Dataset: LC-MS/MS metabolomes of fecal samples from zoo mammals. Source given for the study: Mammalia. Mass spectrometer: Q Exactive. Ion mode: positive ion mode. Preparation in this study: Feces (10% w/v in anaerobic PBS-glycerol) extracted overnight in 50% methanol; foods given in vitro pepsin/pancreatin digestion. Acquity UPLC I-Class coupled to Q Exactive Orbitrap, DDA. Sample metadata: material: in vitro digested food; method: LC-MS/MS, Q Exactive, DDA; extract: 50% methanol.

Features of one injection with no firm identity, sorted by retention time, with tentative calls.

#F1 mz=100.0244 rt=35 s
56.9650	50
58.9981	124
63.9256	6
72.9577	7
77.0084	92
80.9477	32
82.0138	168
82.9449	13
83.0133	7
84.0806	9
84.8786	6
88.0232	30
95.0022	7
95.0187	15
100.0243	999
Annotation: Likely magnesium adduct ion: MgC2H6NO2+.

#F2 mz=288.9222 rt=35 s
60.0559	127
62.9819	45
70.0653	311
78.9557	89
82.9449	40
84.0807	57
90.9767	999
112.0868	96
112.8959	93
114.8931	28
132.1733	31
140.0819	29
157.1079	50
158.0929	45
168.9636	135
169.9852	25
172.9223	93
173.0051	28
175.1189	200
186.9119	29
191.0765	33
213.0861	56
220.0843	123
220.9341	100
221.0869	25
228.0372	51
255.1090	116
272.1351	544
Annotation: Reads as inorganic or metal-containing ion. A better scan would help confirm this.

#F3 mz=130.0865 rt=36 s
60.0559	56
70.0652	83	C4H8N+ (C2H4O2 lost)
71.0492	81	C4H7O+ (C2H5NO lost)
84.0444	134	C4H6NO+ (C2H6O lost)
84.0808	999	C5H10N+ (CH2O2 lost)
85.0841	39
112.1120	44
130.0863	479	C6H12NO2+ precursor
Annotation: [M+H]+ of C6H11NO2; best candidate, uncertain: Pipecolic acid, O=C(O)C1CCCCN1. Likely class: Carboxylic acids and derivatives.
Chance of each structure for C6H11NO2 [M+H]+: Pipecolic acid, O=C(O)C1CCCCN1 68% | other 32%

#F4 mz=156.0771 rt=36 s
62.9819	232
83.0603	27
95.0603	61	C5H7N2+ (CH3NO2 lost)
110.0712	999	C5H8N3+ histidine immonium
111.0745	27
156.0767	255	C6H10N3O2+ precursor
Annotation: [M+H]+ of C6H9N3O2, probably histidine, NC(Cc1c[nH]cn1)C(=O)O. Likely class: Carboxylic acids and derivatives.
Chance of each structure for C6H9N3O2 [M+H]+: histidine, NC(Cc1c[nH]cn1)C(=O)O 89% | other 11%

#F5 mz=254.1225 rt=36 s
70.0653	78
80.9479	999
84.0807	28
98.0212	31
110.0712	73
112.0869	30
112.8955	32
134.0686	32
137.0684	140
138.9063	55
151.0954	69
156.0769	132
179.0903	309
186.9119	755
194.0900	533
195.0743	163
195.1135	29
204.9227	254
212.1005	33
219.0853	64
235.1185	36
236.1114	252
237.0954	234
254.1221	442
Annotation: Composition C8H17N5NaO3+; not identified further. This ion alone may not settle the call.

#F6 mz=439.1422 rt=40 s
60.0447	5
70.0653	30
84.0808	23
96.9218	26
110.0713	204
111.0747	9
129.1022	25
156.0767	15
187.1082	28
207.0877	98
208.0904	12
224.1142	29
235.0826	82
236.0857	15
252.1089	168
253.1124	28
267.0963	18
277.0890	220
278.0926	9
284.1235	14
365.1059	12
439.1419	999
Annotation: Precursor loses C6H10O5 to 277.0890. By mass alone: 156.0767 C6H10N3O2+, 129.1022 C6H13N2O+, 110.0713 C5H8N3+, 84.0808 C5H10N+, 70.0653 C4H8N+. Possible markers: 110.0713 (histidine immonium). No confident formula. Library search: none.

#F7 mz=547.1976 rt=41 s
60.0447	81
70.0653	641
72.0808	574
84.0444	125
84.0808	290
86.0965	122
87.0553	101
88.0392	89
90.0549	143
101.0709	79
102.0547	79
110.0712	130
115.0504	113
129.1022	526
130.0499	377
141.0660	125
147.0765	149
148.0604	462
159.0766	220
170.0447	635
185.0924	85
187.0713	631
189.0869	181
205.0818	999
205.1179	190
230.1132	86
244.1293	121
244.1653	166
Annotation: By mass alone: 170.0447 C7H8NO4+, 159.0766 C6H11N2O3+, 148.0604 C5H10NO4+, 147.0765 C5H11N2O3+, 141.0660 C6H9N2O2+, 130.0499 C5H8NO3+, 129.1022 C6H13N2O+, 115.0504 C4H7N2O2+, 110.0712 C5H8N3+, 102.0547 C4H8NO2+, 101.0709 C4H9N2O+, 90.0549 C3H8NO2+, 88.0392 C3H6NO2+, 87.0553 C3H7N2O+, 86.0965 C5H12N+, 84.0808 C5H10N+, 84.0444 C4H6NO+, 72.0808 C4H10N+, 70.0653 C4H8N+, 60.0447 C2H6NO+. Possible markers: 84.0808 (lysine or pipecolate immonium), 70.0653 (proline immonium). Ranked ion formulas (unconfirmed): C32H27N4O5+ (100% of fragment height). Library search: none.

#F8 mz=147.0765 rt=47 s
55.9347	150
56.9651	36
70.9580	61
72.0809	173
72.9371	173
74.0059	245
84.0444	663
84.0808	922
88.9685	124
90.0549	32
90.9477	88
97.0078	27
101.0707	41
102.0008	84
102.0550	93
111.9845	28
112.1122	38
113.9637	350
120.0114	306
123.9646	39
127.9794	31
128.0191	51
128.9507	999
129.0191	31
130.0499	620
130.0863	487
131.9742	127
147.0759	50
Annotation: Composition C5H11N2O3+; not identified further. A better scan would help confirm this. Much of the strong signal is not assigned to this ion.

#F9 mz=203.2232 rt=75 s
58.0654	39
60.0448	61
70.0652	71	C4H8N+ (C6H19N3 lost)
72.0808	32
84.0808	96	C5H10N+ (C5H17N3 lost)
112.1120	621
129.1385	999	C7H17N2+ (C3H10N2 lost)
130.1422	32
185.9272	83
203.2230	127	C10H27N4+ precursor
Annotation: Ion C10H27N4+, likely [M+H]+ of C10H26N4; structure open. Likely class: Organonitrogen compounds.
Chance of each structure for C10H26N4 [M+H]+: Spermine, NCCCNCCCCNCCCN 30% | other 70%

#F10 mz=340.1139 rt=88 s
84.0444	236	C4H6NO+
101.0707	220	C4H9N2O+
106.0651	112	C7H8N+
110.0712	212	C5H8N3+
114.0554	90	C5H8NO2+
124.0392	242	C6H6NO2+
130.0498	236	C5H8NO3+
139.0498	55	C6H7N2O2+
150.0549	329	C8H8NO2+ (C6H10N2O5 lost)
155.0425	327
156.0764	280	C6H10N3O2+ (C8H8O5 lost)
157.0608	433	C6H9N2O3+ (C8H9NO4 lost)
168.0289	91	C7H6NO4+ (C7H12N2O3 lost)
194.0449	499	C9H8NO4+ (C5H10N2O3 lost)
210.0398	51	C9H8NO5+ (C5H10N2O2 lost)
211.0716	162	C9H11N2O4+ (C5H7NO3 lost)
227.1130	53
233.0909	208
249.0865	185	C12H13N2O4+ (C2H5NO3 lost)
250.1512	191
251.1536	116
268.1262	51
277.0815	697	C13H13N2O5+ (CH5NO2 lost)
279.0969	139	C13H15N2O5+ (CH3NO2 lost)
322.1372	291
323.0870	999	C14H15N2O7+ (NH3 lost)
323.1403	52
340.1140	589	C14H18N3O7+ precursor
Annotation: [M+H]+ of C14H17N3O7; best candidate, uncertain: Vulgaxanthin I, NC(=O)CCC(N=CC=C1C=C(C(=O)O)NC(C(=O)O)C1)C(=O)O. Likely class: Carboxylic acids and derivatives.
Chance of each structure for C14H17N3O7 [M+H]+: Vulgaxanthin I, NC(=O)CCC(N=CC=C1C=C(C(=O)O)NC(C(=O)O)C1)C(=O)O 67% | NC(CCC(=O)NC=CC1=CC(C(=O)O)=NC(C(=O)O)C1)C(=O)O 3% | other 30%

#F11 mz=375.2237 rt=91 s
70.0652	147	C4H8N+
72.0808	45	C4H10N+
84.0808	211	C5H10N+
86.0964	248	C5H12N+
101.1072	26
129.1021	999	C6H13N2O+
130.0862	31
130.1057	36
131.1178	27
133.0607	41	C4H9N2O3+
147.0764	25
147.1129	52	C6H15N2O2+
199.1079	30
201.1245	35
215.1379	35
217.1183	111	C9H17N2O4+ (C7H14N2O2 lost)
242.1860	42	C12H24N3O2+ (C4H7NO4 lost)
244.0927	23
245.1127	27
260.1958	22
262.1394	143	C10H20N3O5+ (C6H11NO lost)
Annotation: Tentatively Asp-Lys-Leu, CC(C)CC(NC(=O)C(CCCCN)NC(=O)C(N)CC(=O)O)C(=O)O or a related isomer (C16H30N4O6, [M+H]+). Likely class: Polypeptides.

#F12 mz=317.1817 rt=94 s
69.0699	26
70.0652	100	C4H8N+
72.0808	123	C4H10N+
84.0808	59	C5H10N+
86.0964	999	C5H12N+
87.0553	84	C3H7N2O+
88.0394	21
117.1024	30
129.1022	74	C6H13N2O+ (C7H12N2O4 lost)
133.0607	603	C4H9N2O3+ (C9H16N2O2 lost)
147.0771	22
157.1335	416	C8H17N2O+ (C5H8N2O4 lost)
169.1333	41	C9H17N2O+ (C4H8N2O4 lost)
183.1128	29
185.1284	161	C9H17N2O2+ (C4H8N2O3 lost)
186.0878	35
187.0712	268	C7H11N2O4+ (C6H14N2O lost)
201.0873	24
204.0978	309	C7H14N3O4+ (C6H11NO lost)
Annotation: Tentatively Ile-Ala-Asn, CCC(C)C(N)C(=O)NC(C)C(=O)NC(CC(N)=O)C(=O)O or a related isomer (C13H24N4O5, [M+H]+). Likely class: Polypeptides.
Chance of each structure for C13H24N4O5 [M+H]+: Ile-Ala-Asn, CCC(C)C(N)C(=O)NC(C)C(=O)NC(CC(N)=O)C(=O)O 41% | other 59%

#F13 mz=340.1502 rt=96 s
70.0653	59	C4H8N+
80.0493	207	C5H6N+
82.0656	47	C5H8N+
84.0808	678	C5H10N+
86.0964	138	C5H12N+
94.0651	51	C6H8N+
96.0807	122	C6H10N+
106.0651	264	C7H8N+
110.0712	797	C5H8N3+
124.0393	795	C6H6NO2+
128.0704	60	C6H10NO2+
130.0865	272	C6H12NO2+
136.0754	49	C8H10NO+
138.0660	53	C6H8N3O+
143.0816	45	C6H11N2O2+ (C9H11NO4 lost)
150.0549	234	C8H8NO2+ (C7H14N2O4 lost)
156.0763	58	C6H10N3O2+ (C9H12O4 lost)
173.1288	129	C8H17N2O2+ (C7H5NO4 lost)
178.1340	74	C10H16N3+ (C5H6O6 lost)
207.1491	202	C12H19N2O+ (C3H3NO5 lost)
211.0715	140	C9H11N2O4+ (C6H11NO2 lost)
223.1554	498
251.1371	377
252.1696	243
268.1263	65
295.1290	605	C14H19N2O5+ (CH3NO lost)
296.1600	396	C14H22N3O4+ (CO2 lost)
340.1496	999	C15H22N3O6+ precursor
Annotation: Ion formula probably C15H22N3O6+.
Chance of each structure: 5'-(N(6)-lysine)-tyrosylquinone, NC(CCCCNC1=CC(=O)C(=O)C=C1CC(N)C(=O)O)C(=O)O as [M+H]+ 14% | NC(CCCCNC(=O)OCC[n+]1cccc(C(=O)O)c1)C(=O)O as [M]+ (in silico) 4% | other 82%

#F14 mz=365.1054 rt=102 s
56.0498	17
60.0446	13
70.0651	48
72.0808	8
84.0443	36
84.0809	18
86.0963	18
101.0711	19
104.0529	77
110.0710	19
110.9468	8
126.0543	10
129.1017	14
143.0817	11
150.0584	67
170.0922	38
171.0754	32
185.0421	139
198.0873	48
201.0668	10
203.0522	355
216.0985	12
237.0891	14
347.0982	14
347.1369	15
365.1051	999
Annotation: Precursor loses C6H10O5 to 203.0522, C6H12O6 to 185.0421. By mass alone: 170.0922 C7H12N3O2+, 110.0710 C5H8N3+, 101.0711 C4H9N2O+, 86.0963 C5H12N+, 84.0809 C5H10N+, 84.0443 C4H6NO+, 70.0651 C4H8N+. No confident formula. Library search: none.

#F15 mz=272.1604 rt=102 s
70.0652	999	C4H8N+
72.0808	102	C4H10N+
84.0808	24
86.0965	51	C5H12N+ (C7H10N2O4 lost)
169.1335	609	C9H17N2O+ (C3H5NO3 lost)
170.1373	20
175.1074	62	C7H15N2O3+ (C5H7NO lost)
175.1195	101
197.1284	111	C10H17N2O2+ (C2H5NO2 lost)
201.1234	38
Annotation: [M+H]+ of C12H21N3O4; probably Pro-Val-Gly, CC(C)C(NC(=O)C1CCCN1)C(=O)NCC(=O)O or a near isomer. Likely class: Carboxylic acids and derivatives.
Chance of each structure for C12H21N3O4 [M+H]+: Pro-Val-Gly, CC(C)C(NC(=O)C1CCCN1)C(=O)NCC(=O)O 79% | other 21%

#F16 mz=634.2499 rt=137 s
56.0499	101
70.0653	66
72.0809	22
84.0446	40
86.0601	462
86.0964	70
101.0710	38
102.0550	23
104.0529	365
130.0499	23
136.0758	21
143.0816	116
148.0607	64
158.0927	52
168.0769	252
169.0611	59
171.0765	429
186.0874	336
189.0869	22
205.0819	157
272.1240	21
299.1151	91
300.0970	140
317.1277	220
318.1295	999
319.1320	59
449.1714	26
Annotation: By mass alone: 171.0765 C7H11N2O3+, 169.0611 C7H9N2O3+, 168.0769 C7H10N3O2+, 158.0927 C6H12N3O2+, 148.0607 C5H10NO4+, 143.0816 C6H11N2O2+, 86.0964 C5H12N+, 86.0601 C4H8NO+, 70.0653 C4H8N+, 56.0499 C3H6N+. No confident formula. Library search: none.

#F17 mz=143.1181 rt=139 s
60.9579	23
69.0700	115	C5H9+ (C2H6N2O lost)
75.0553	177	C2H7N2O+ (C5H8 lost)
84.9597	314
86.0964	999	C5H12N+ (C2H3NO lost)
87.0997	35
97.0076	21
102.9702	52
103.0542	64
120.0236	128
125.9861	20
143.1178	90	C7H15N2O+ precursor
Annotation: Ion C7H15N2O+, likely [M+H]+ of C7H14N2O; structure open. Likely class: Carboxylic acids and derivatives.

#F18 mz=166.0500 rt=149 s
84.9597	225
102.9703	24
120.0807	250
125.9861	25
138.0548	872	C7H8NO2+ (CO lost)
139.0584	38
142.9667	34
166.0498	999	C8H8NO3+ precursor
Annotation: Ion C8H8NO3+, likely [M+H]+ of C8H7NO3; structure open. A better scan would help confirm this.
Chance of each structure for C8H7NO3 [M+H]+: N-(1,3-benzodioxol-5-yl)formamide, O=CNc1ccc2c(c1)OCO2 8% | 3-oxo-1,4-dihydropyrrolo[2,1-c][1,4]oxazine-6-carbaldehyde, O=Cc1ccc2n1CC(=O)OC2 3% | 6-amino-1,3-benzodioxole-5-carbaldehyde, Nc1cc2c(cc1C=O)OCO2 3% | other 86%

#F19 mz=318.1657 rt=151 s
70.0652	40
72.0808	41	C4H10N+
83.0604	23
84.0443	89	C4H6NO+
86.0964	449	C5H12N+
96.0443	45	C5H6NO+
101.0711	33
102.0550	226	C4H8NO2+
113.0710	29
124.0394	131	C6H6NO2+ (C7H18N2O4 lost)
132.1019	371	C6H14NO2+ (C7H10N2O4 lost)
141.0658	795	C6H9N2O2+ (C7H15NO4 lost)
142.0501	52	C6H8NO3+ (C7H16N2O3 lost)
142.0689	25
143.1179	22
159.0764	999	C6H11N2O3+ (C7H13NO3 lost)
160.0797	34
168.0769	33
169.0609	22
170.0446	26
173.1285	298	C8H17N2O2+ (C5H7NO4 lost)
187.0713	259	C7H11N2O4+ (C6H13NO2 lost)
189.1237	30
197.1283	52	C10H17N2O2+ (C3H7NO4 lost)
201.1234	49	C9H17N2O3+ (C4H7NO3 lost)
243.1335	85	C11H19N2O4+ (C2H5NO2 lost)
283.1233	23
299.1714	28
Annotation: Tentatively Gly-Glu-Leu, CC(C)CC(NC(=O)C(CCC(=O)O)NC(=O)CN)C(=O)O or a related isomer (C13H23N3O6, [M+H]+). Likely class: Carboxylic acids and derivatives.
Chance of each structure for C13H23N3O6 [M+H]+: Gly-Glu-Leu, CC(C)CC(NC(=O)C(CCC(=O)O)NC(=O)CN)C(=O)O 33% | Gly-Glu-Ile, CCC(C)C(NC(=O)C(CCC(=O)O)NC(=O)CN)C(=O)O 9% | other 58%
